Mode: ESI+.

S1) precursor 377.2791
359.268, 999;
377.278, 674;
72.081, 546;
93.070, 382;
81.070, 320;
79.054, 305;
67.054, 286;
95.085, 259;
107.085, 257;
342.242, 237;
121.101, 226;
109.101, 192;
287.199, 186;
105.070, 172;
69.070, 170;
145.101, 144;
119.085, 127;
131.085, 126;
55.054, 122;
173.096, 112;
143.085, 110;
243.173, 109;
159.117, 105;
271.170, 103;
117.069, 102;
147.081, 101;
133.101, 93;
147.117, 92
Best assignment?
Best ion formula, uncertain: C22H37N2O3+. A better scan would help confirm this. Confidence 0.83. Elutes at 5.4 min.

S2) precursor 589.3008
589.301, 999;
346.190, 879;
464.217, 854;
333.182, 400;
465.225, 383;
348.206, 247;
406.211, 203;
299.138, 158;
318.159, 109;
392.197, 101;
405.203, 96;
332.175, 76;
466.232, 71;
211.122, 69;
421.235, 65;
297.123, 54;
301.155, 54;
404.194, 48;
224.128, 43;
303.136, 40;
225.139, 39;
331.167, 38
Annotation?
Ion C33H41N4O6+, likely [M+H]+ of C33H40N4O6; structure open. Class: Tetrapyrroles and derivatives. Confidence 0.85. Elutes at 5.4 min.
Possible structures for C33H40N4O6 [M+H]+ (probability): CC=C1C(=CC2=NC(=Cc3[nH]c(CC4NC(=O)C(CC)=C4C)c(C)c3CCC(=O)O)C(CCC(=O)O)=C2C)NC(=O)C1C (in silico), p=10%; none of these, p=90%

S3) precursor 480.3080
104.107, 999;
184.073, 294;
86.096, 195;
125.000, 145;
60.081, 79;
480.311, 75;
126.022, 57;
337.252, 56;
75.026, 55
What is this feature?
Assigned ions: 184.073 C5H15NO4P+, 104.107 C5H14NO+. Likely the lipid LPC 15:1 (C23H46NO7P, [M+H]+). Confidence 0.88. Elutes at 5.4 min.

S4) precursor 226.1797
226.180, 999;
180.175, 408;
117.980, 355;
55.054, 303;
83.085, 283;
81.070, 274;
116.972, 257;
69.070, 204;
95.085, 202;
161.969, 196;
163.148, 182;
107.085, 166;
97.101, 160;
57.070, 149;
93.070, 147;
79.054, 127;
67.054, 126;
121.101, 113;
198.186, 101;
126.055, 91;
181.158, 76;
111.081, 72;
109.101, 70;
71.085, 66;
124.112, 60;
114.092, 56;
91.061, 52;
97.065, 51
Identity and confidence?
Peaks explained: 180.175 C12H22N+, 95.085 C7H11+, 83.085 C6H11+, 81.070 C6H9+, 69.070 C5H9+, 55.054 C4H7+. Best ion formula, uncertain: C13H24NO2+. Confidence 0.81. Elutes at 5.4 min.
Possible structures for C13H25NO3 [M+H-H2O]+ (probability): 13-amino-13-oxotridecanoic acid, NC(=O)CCCCCCCCCCCC(=O)O (in silico), p=11%; none of these, p=89%

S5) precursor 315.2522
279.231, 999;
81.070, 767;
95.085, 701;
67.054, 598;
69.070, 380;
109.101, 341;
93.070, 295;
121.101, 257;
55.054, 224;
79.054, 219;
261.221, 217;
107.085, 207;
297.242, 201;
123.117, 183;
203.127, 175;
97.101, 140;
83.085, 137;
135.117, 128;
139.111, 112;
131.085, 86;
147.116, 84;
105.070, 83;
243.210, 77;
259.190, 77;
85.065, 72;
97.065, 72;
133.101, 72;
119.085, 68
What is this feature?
A weak lead: FA 18:1;O2, C18H34O4, [M+H]+. Confidence 0.55. Elutes at 5.4 min.

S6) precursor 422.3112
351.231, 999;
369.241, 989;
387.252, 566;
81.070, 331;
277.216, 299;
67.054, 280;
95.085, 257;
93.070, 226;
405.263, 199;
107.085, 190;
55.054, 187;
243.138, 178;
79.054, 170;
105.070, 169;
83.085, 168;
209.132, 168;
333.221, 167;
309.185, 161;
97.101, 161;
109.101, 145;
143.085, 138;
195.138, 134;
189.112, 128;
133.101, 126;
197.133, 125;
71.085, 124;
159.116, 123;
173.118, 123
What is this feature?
Best ion formula, uncertain: C21H44NO7+. Another ion of the same compound would help confirm this. Confidence 0.84. Elutes at 5.4 min.

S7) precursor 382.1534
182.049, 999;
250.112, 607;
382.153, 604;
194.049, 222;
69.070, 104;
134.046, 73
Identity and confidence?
Peaks explained: 194.049 C7H8N5S+, 182.049 C6H8N5S+, 134.046 C5H4N5+, 69.070 C5H9+. Likely CSc1nc(NCC=C(C)C)c2ncn(C3OC(CO)C(O)C3O)c2n1 (C16H23N5O4S, [M+H]+). Confidence 0.78. Elutes at 5.5 min.
Possible structures for C16H23N5O4S [M+H]+ (probability): CSc1nc(NCC=C(C)C)c2ncn(C3OC(CO)C(O)C3O)c2n1, p=78%; none of these, p=22%

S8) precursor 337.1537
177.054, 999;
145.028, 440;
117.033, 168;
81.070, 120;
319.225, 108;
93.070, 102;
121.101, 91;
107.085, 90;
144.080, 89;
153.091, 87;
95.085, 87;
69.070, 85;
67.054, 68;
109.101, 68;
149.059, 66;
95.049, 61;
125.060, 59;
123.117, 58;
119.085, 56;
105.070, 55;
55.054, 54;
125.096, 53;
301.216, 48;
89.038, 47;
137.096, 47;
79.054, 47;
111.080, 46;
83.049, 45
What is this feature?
Likely COc1cc(C=CC(=O)NCCc2c[nH]c3ccccc23)ccc1O (C20H20N2O3, [M+H]+). Confidence 0.75. Elutes at 5.5 min.
Possible structures for C20H20N2O3 [M+H]+ (probability): COc1cc(C=CC(=O)NCCc2c[nH]c3ccccc23)ccc1O, p=75%; none of these, p=25%

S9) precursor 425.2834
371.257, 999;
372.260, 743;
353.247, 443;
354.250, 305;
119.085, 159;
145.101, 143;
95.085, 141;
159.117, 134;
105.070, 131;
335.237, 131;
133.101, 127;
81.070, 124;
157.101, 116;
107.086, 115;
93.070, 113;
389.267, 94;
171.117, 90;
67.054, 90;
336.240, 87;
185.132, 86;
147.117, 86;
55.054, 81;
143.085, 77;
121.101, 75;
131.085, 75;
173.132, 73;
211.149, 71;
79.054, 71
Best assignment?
Ion C22H38N3O5+, likely [M+H]+ of C22H37N3O5; structure open. The selected precursor is its M+1 isotope peak. Confidence 0.92. Elutes at 5.5 min.

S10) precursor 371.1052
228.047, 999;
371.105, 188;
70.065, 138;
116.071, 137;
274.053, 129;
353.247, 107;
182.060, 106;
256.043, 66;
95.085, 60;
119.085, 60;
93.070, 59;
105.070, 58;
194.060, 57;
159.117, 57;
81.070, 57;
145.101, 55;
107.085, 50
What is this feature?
Fragment formulas: 274.053 C14H12NO3S+, 228.047 C13H10NOS+, 116.071 C5H10NO2+, 70.065 C4H8N+. Best ion formula, uncertain: C19H19N2O4S+. Confidence 0.75. Elutes at 5.5 min.

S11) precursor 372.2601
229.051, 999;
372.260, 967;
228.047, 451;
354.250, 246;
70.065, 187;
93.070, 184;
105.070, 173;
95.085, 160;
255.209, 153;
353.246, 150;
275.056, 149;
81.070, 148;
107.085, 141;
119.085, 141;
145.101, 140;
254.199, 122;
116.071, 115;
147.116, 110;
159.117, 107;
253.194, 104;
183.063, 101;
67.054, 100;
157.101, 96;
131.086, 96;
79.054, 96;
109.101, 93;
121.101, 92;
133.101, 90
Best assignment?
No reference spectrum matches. No confident formula. Losses from the precursor: H2O to 354.250. Fragments with one fitting formula: 145.101 C11H13+, 119.085 C9H11+, 107.085 C8H11+, 105.070 C8H9+, 95.085 C7H11+, 93.070 C7H9+, 81.070 C6H9+, 70.065 C4H8N+. Elutes at 5.5 min.

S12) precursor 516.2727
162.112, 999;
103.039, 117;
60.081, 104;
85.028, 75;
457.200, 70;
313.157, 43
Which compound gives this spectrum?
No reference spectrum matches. Ranked ion formulas (unconfirmed): C24H42N3O7S+ (100% of fragment height). Fragments with one fitting formula: 162.112 C7H16NO3+, 103.039 C4H7O3+, 85.028 C4H5O2+, 60.081 C3H10N+. Elutes at 5.5 min.

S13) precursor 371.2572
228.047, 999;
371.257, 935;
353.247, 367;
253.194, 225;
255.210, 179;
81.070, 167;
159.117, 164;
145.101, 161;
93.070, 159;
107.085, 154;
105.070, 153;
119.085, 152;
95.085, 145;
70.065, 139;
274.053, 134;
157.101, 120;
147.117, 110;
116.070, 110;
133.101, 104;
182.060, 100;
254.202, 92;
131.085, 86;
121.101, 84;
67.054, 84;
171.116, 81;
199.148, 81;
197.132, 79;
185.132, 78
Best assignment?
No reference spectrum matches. No confident formula. Losses from the precursor: H2O to 353.247. Fragments with one fitting formula: 159.117 C12H15+, 145.101 C11H13+, 119.085 C9H11+, 107.085 C8H11+, 105.070 C8H9+, 95.085 C7H11+, 93.070 C7H9+, 81.070 C6H9+. Elutes at 5.5 min.

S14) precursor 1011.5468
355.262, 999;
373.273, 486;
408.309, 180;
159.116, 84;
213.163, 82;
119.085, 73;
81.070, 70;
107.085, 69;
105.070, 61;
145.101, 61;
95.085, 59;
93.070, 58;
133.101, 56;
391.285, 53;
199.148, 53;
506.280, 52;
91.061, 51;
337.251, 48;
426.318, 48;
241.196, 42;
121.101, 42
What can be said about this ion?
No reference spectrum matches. No confident formula. Fragments with one fitting formula: 159.116 C12H15+, 145.101 C11H13+, 119.085 C9H11+, 107.085 C8H11+, 105.070 C8H9+, 95.085 C7H11+, 93.070 C7H9+, 81.070 C6H9+. Elutes at 5.5 min.

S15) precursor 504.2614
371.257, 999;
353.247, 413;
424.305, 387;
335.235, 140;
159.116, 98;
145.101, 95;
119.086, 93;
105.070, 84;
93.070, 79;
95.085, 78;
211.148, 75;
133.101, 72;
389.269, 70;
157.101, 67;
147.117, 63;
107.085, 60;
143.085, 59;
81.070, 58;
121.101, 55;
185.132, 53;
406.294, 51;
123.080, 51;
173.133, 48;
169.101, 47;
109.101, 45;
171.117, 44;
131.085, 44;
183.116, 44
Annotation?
Main product ions: 424.305 C24H42NO5+, 159.116 C12H15+, 145.101 C11H13+, 119.086 C9H11+, 105.070 C8H9+, 93.070 C7H9+. Composition C24H42NO8S+; not identified further. Some main peaks are unassigned, so the spectrum may be mixed. Elutes at 5.5 min.

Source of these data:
Organism: Mus musculus
Mass spectrometer: Q Exactive
Sample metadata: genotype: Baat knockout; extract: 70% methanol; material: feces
Study: BAAT knockout mouse metabolome
